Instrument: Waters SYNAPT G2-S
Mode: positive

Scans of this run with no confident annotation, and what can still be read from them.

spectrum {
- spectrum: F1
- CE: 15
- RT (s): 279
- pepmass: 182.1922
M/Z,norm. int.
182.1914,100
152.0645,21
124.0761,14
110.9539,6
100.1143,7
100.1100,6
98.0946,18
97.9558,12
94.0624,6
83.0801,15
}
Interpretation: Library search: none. No confident formula.

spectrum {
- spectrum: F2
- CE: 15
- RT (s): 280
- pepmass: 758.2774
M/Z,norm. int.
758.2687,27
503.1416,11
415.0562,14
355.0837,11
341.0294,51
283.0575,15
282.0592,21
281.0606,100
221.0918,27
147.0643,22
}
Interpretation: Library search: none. Candidate ion formulas, none certain: C34H49NO16P+, score 0.33.

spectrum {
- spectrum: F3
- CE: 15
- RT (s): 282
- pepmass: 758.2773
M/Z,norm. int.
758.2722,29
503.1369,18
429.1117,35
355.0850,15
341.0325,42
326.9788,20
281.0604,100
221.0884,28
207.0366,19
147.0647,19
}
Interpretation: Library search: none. Candidate ion formulas, none certain: C41H44NO13+, score 0.09.

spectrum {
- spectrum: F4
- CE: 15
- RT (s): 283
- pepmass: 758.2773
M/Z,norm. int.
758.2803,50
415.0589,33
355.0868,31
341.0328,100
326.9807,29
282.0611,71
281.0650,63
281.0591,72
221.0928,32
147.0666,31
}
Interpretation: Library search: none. Candidate ion formulas, none certain: C41H44NO13+, score 0.11.

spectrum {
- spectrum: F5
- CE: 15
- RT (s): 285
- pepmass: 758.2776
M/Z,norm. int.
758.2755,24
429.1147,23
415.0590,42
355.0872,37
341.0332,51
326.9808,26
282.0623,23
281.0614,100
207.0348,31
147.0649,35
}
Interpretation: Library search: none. Candidate ion formulas, none certain: C41H44NO13+, score 0.16.

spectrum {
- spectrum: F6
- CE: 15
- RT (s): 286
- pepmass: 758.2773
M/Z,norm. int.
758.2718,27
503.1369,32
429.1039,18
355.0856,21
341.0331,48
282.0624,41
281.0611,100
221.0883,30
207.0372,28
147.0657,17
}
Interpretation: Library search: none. Candidate ion formulas, none certain: C30H48NO21+, score 0.18; C41H44NO13+, score 0.14; C34H48NO18+, score 0.09.

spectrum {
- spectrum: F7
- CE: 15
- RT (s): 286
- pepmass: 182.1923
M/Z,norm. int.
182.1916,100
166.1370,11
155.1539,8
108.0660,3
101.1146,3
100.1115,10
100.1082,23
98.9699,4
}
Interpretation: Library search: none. No confident formula.

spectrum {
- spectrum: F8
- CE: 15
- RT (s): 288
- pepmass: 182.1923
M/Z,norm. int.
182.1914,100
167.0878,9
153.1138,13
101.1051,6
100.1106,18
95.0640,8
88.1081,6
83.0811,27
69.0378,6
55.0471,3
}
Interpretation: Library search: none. No confident formula.

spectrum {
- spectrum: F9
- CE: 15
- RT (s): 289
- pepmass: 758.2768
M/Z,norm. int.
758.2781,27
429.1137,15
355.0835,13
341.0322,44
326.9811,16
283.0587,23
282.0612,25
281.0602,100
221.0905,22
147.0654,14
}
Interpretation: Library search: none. Candidate ion formulas, none certain: C34H49NO16P+, score 0.30; C41H44NO13+, score 0.12.

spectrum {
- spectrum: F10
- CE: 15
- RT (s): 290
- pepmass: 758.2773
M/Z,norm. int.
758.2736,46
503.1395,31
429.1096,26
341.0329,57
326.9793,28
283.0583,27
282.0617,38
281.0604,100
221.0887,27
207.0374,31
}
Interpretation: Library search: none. Candidate ion formulas, none certain: C41H44NO13+, score 0.10.

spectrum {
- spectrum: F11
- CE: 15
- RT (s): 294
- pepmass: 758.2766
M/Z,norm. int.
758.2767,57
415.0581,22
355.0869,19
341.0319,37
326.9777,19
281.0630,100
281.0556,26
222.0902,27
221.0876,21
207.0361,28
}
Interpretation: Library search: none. Candidate ion formulas, none certain: C41H44NO13+, score 0.09.

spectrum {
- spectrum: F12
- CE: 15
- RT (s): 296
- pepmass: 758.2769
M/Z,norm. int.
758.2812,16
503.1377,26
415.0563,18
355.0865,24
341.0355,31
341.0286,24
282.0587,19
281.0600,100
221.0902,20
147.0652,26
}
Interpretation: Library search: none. Candidate ion formulas, none certain: C41H44NO13+, score 0.11.

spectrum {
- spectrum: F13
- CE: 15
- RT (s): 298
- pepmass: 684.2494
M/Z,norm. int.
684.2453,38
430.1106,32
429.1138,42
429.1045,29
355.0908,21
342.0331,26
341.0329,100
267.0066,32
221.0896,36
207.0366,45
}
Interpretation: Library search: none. Candidate ion formulas, none certain: C31H42NO16+, score 0.29.

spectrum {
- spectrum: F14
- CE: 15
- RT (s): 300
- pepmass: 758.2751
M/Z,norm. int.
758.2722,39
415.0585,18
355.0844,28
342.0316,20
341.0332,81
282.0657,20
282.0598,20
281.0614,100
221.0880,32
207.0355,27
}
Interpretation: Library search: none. No confident formula.

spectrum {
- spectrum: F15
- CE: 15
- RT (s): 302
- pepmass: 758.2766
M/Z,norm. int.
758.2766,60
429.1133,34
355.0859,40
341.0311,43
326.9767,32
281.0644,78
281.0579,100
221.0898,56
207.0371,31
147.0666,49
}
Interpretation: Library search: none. Candidate ion formulas, none certain: C41H44NO13+, score 0.09.

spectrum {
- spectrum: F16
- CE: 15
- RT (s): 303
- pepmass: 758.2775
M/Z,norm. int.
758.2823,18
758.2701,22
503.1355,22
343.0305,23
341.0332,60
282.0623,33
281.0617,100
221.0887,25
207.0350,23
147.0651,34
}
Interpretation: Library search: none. Candidate ion formulas, none certain: C41H44NO13+, score 0.10.

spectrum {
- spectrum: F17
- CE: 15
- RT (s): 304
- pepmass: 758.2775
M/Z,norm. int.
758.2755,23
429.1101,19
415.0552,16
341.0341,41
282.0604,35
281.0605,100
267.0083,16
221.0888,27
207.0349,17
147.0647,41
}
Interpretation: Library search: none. Candidate ion formulas, none certain: C41H44NO13+, score 0.14.

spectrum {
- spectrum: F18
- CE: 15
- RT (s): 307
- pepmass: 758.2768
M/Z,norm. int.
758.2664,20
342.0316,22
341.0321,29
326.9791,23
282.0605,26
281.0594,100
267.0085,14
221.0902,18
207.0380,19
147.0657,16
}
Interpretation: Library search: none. Candidate ion formulas, none certain: C41H44NO13+, score 0.09.

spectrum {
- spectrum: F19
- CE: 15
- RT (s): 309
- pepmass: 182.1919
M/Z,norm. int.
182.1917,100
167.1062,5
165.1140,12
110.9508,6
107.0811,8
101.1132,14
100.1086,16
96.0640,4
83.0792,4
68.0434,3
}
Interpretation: Composition C12H24N+; not identified further. This scan alone may not settle the call.

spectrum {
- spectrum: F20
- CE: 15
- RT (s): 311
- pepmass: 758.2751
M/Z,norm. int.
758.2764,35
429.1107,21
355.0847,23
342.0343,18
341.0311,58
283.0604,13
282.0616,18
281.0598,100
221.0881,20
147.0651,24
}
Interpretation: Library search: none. Candidate ion formulas, none certain: C30H48NO21+, score 0.16.

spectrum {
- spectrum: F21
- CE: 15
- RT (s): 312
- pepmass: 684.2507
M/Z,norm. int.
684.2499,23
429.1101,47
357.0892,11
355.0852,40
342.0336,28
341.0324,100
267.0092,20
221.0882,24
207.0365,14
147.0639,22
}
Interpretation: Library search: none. Candidate ion formulas, none certain: C31H42NO16+, score 0.19.

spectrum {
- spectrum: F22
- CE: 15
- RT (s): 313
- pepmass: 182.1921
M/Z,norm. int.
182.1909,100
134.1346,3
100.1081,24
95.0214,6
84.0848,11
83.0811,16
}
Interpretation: Composition C12H24N+; not identified further. This scan alone may not settle the call.

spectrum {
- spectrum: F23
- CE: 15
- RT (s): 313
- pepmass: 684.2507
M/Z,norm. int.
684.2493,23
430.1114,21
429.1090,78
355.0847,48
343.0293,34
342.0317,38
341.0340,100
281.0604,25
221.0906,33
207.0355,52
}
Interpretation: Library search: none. Candidate ion formulas, none certain: C31H42NO16+, score 0.20.

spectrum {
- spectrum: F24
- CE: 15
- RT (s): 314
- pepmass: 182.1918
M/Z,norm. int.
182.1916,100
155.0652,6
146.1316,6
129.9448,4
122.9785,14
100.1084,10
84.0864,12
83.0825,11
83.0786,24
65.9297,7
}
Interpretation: Composition C12H24N+; not identified further. This scan alone may not settle the call.

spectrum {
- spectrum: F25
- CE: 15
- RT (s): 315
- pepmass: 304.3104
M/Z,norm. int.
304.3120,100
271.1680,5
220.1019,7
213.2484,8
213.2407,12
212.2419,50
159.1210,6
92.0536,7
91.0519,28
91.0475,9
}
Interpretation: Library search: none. No confident formula. Losses from the precursor: C3H9NO2 to 213.2484.

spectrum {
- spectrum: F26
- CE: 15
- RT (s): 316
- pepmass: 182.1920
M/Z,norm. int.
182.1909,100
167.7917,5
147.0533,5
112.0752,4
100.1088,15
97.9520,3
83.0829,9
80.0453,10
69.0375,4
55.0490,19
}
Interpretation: Composition C12H24N+; not identified further. This scan alone may not settle the call.

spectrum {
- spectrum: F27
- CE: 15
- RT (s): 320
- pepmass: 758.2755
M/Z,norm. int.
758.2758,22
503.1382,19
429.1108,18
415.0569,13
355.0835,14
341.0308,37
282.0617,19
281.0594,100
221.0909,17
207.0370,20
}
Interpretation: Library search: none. Candidate ion formulas, none certain: C30H48NO21+, score 0.16; C41H44NO13+, score 0.09.

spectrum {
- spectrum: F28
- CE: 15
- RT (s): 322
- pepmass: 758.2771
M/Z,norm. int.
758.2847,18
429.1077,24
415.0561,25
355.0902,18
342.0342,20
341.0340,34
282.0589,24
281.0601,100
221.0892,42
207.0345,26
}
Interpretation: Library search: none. Candidate ion formulas, none certain: C41H44NO13+, score 0.11.

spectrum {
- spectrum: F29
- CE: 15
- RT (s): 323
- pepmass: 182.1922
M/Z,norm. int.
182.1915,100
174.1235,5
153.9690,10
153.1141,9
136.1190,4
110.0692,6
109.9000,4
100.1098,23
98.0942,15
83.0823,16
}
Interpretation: Tentative composition C12H24N+. This scan alone may not settle the call.

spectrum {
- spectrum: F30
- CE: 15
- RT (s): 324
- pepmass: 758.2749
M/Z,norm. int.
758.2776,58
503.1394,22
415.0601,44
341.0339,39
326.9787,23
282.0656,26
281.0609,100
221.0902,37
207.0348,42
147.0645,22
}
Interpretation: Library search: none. No confident formula.

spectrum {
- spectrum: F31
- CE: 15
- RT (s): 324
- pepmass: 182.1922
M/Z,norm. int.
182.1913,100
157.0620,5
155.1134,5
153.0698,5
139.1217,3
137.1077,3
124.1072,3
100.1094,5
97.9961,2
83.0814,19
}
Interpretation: Tentative composition C12H24N+. This scan alone may not settle the call.

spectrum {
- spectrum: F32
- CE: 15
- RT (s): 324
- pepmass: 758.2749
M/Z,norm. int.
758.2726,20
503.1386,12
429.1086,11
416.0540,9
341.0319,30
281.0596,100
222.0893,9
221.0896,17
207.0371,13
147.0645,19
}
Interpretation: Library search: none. No confident formula.

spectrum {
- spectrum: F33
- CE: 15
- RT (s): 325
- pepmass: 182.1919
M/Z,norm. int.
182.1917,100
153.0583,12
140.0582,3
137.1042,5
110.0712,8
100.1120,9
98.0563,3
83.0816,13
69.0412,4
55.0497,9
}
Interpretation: Tentative composition C12H24N+. This scan alone may not settle the call.

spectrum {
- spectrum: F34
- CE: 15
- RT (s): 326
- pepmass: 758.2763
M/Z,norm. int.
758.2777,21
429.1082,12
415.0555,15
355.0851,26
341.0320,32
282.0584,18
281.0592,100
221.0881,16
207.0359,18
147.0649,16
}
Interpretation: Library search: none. No confident formula.
